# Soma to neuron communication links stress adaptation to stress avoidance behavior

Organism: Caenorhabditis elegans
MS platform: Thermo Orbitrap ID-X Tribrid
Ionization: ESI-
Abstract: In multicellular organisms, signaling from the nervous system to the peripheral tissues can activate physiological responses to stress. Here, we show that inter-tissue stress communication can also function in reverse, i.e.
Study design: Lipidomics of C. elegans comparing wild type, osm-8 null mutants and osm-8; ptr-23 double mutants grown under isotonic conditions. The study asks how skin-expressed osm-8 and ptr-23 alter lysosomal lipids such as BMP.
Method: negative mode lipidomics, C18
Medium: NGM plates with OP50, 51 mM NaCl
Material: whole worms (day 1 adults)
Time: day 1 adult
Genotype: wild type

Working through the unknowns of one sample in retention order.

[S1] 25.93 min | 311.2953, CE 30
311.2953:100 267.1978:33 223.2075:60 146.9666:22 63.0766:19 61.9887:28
Ion formula C20H39O2-; adduct and structure open. The spectrum may be mixed.

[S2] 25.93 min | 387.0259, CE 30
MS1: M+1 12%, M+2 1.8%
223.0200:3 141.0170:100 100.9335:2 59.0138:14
Reads as salt cluster ion (C10H15O10Na4-). Confidence 0.86.

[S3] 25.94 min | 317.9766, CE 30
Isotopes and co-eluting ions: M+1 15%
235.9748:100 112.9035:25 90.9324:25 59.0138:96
Likely inorganic or metal-containing ion. Confidence 0.65.

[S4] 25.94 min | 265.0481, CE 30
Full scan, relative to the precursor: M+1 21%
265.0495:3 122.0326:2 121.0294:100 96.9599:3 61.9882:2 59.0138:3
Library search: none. Tentative formulas, best first: C9H14O7P- (62% of fragment height). The first would be C9H15O7P as [M-H]-.

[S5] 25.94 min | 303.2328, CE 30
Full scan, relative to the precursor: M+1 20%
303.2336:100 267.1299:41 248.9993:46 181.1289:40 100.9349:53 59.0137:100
Tentative composition C20H31O2-.

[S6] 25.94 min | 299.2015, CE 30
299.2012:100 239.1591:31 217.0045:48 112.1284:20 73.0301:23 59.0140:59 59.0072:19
Tentative composition C20H27O2-. A better scan would help confirm this. The spectrum may be mixed.

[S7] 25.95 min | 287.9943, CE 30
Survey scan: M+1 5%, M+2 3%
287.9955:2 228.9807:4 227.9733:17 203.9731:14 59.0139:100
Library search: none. Tentative formulas, best first: C8H8N3O5P2- (100% of fragment height). The first would be C8H9N3O5P2 as [M-H]-. Assuming C8H8N3O5P2-: main product ions: 227.9733 C6H4N3O3P2-, 203.9731 C4H4N3O3P2-, 59.0139 C2H3O2-. Losses from the precursor: C2H4O2 to 227.9733.

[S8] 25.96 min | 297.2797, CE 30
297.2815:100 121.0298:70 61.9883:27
Tentative composition C19H37O2-. A better scan would help confirm this. The spectrum may be mixed.
